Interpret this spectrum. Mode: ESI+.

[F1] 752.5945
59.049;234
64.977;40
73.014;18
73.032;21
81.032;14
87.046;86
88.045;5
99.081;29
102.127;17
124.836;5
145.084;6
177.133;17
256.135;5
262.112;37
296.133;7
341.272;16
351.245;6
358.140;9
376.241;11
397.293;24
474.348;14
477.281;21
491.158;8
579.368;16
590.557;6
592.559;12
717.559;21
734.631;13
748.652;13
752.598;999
Low-mass fragments fit 102.127 C6H16N+, 59.049 C3H7O+. No formula scored well. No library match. RT 4.9 min.

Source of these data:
Organism listed for the study: Marine sponges, algae and tunicates
Study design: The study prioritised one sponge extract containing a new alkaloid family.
Material: marine sponge n-BuOH extract
Method: UPLC-QTOF MS/MS, Agilent 6545
Extract: n-BuOH partition of EtOH extract
Data set: Marine Specimens Lab
MassIVE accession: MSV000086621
